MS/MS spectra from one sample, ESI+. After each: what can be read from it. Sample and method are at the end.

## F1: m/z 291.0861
m/z 139.0224 (I 9999) <C3H7O6+ (C12H8 lost)>; m/z 123.0434 (I 9965) <C7H7O2+ (C8H8O4 lost)>; m/z 165.1077 (I 4787); m/z 151.0036 (I 2402); m/z 272.9964 (I 1771); m/z 147.0440 (I 927) <C9H7O2+ (C6H8O4 lost)>; m/z 140.1094 (I 456); m/z 124.1174 (I 372); m/z 166.1355 (I 281); m/z 169.0769 (I 245)
-> Best ion formula, uncertain: C15H15O6+. This scan alone may not settle the call. Confidence 0.77. Retention time: 19.1 min. CE 35.
Possible structures for C15H14O6 [M+H]+ (probability): epicatechin, Oc1cc(O)c2c(c1)OC(c1ccc(O)c(O)c1)C(O)C2 (11%); something else (89%)

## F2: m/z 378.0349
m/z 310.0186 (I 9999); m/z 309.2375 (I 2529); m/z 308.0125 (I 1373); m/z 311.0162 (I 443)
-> Likely inorganic or metal-containing ion. This scan alone may not settle the call. Confidence 0.78. Retention time: 19.1 min. CE 35.

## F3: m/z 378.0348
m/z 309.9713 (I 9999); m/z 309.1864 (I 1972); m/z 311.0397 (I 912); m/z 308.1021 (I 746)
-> Likely inorganic or metal-containing ion. This scan alone may not settle the call. Confidence 0.78. Retention time: 19.1 min. CE 35.

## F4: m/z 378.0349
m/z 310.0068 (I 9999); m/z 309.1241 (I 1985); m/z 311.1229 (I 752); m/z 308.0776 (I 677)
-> Likely inorganic or metal-containing ion. This scan alone may not settle the call. Confidence 0.78. Retention time: 19.2 min. CE 35.

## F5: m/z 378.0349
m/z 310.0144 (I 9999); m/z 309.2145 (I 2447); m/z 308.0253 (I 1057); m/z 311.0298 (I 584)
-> Likely inorganic or metal-containing ion. This scan alone may not settle the call. Confidence 0.78. Retention time: 19.0 min. CE 35.

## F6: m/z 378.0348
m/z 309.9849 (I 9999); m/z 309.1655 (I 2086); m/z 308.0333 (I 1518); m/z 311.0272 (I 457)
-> Likely inorganic or metal-containing ion. This scan alone may not settle the call. Confidence 0.78. Retention time: 18.9 min. CE 35.

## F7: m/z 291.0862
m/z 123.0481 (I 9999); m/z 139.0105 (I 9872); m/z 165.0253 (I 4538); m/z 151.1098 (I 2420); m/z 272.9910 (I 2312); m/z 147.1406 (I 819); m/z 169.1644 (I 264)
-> Best ion formula, uncertain: C15H15O6+. This scan alone may not settle the call. Some main peaks are unassigned, so the spectrum may be mixed. Retention time: 19.0 min. CE 35.

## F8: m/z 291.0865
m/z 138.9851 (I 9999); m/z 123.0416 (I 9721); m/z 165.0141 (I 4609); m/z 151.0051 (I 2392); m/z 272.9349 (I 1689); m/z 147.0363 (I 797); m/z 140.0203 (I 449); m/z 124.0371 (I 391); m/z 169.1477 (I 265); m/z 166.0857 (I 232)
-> Best ion formula, uncertain: C15H15O6+. This scan alone may not settle the call. Some main peaks are unassigned, so the spectrum may be mixed. Retention time: 19.0 min. CE 35.

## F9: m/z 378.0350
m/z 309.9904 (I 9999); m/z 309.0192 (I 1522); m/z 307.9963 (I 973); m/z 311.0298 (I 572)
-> Likely inorganic or metal-containing ion. This scan alone may not settle the call. Confidence 0.78. Retention time: 18.9 min. CE 35.

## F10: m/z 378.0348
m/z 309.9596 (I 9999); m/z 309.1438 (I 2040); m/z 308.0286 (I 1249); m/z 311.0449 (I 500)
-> Likely inorganic or metal-containing ion. This scan alone may not settle the call. Confidence 0.78. Retention time: 19.2 min. CE 35.

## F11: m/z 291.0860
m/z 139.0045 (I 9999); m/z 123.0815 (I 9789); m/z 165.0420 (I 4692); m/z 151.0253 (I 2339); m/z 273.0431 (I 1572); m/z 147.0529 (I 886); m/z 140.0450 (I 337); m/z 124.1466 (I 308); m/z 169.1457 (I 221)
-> Best ion formula, uncertain: C15H15O6+. This scan alone may not settle the call. Some main peaks are unassigned, so the spectrum may be mixed. Retention time: 19.1 min. CE 35.

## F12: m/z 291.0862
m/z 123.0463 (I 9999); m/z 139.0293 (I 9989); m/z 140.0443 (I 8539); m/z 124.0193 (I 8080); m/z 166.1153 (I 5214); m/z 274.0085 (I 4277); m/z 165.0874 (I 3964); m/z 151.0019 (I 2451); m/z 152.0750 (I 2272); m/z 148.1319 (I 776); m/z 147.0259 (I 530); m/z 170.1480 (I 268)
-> Best ion formula, uncertain: C15H15O6+. This scan alone may not settle the call. Some main peaks are unassigned, so the spectrum may be mixed. Retention time: 19.1 min. CE 35.

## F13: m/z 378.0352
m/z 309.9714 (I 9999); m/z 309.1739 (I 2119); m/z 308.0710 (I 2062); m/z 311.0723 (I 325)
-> Likely inorganic or metal-containing ion. This scan alone may not settle the call. Confidence 0.78. Retention time: 19.0 min. CE 35.

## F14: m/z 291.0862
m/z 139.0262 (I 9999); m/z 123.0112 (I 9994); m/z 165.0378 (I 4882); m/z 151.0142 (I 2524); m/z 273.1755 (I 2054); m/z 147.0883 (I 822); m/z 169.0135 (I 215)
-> Best ion formula, uncertain: C15H15O6+. This scan alone may not settle the call. Some main peaks are unassigned, so the spectrum may be mixed. Retention time: 19.2 min. CE 35.

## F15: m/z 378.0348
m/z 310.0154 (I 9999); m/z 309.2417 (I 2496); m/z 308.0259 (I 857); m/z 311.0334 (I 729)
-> Likely inorganic or metal-containing ion. This scan alone may not settle the call. Confidence 0.78. Retention time: 18.9 min. CE 35.

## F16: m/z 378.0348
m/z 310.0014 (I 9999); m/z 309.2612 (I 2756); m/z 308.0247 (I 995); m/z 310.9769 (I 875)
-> Likely inorganic or metal-containing ion. This scan alone may not settle the call. Confidence 0.78. Retention time: 19.2 min. CE 35.

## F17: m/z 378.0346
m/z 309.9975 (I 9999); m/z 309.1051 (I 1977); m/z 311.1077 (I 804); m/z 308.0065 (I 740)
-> Likely inorganic or metal-containing ion. This scan alone may not settle the call. Confidence 0.78. Retention time: 19.1 min. CE 35.

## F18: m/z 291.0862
m/z 139.0165 (I 9999); m/z 123.0791 (I 9521) <C8H11O+ (C7H4O5 lost)>; m/z 165.0392 (I 4760) <C5H9O6+ (C10H6 lost)>; m/z 151.1091 (I 2239); m/z 273.0065 (I 1875); m/z 147.0587 (I 873); m/z 124.1210 (I 275); m/z 140.0652 (I 261); m/z 169.1238 (I 211)
-> Best ion formula, uncertain: C15H15O6+. This scan alone may not settle the call. Confidence 0.90. Retention time: 19.2 min. CE 35.
Possible structures for C15H14O6 [M+H]+ (probability): epicatechin, Oc1cc(O)c2c(c1)OC(c1ccc(O)c(O)c1)C(O)C2 (13%); something else (87%)

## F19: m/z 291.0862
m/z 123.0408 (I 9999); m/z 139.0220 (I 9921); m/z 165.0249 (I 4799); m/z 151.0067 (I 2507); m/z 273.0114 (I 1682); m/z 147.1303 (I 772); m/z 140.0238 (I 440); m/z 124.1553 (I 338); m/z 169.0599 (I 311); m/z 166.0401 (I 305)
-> Best ion formula, uncertain: C15H15O6+. This scan alone may not settle the call. Some main peaks are unassigned, so the spectrum may be mixed. Retention time: 19.0 min. CE 35.

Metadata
Listed for the study as a whole: Jatropha curcas, blank sample
Acquired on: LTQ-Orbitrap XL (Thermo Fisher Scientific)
Run details: tissue: fruit; organism: Jatropha curcas; dev stage: stage 2; isolate: KDRI2022_SE15_JC0002
Data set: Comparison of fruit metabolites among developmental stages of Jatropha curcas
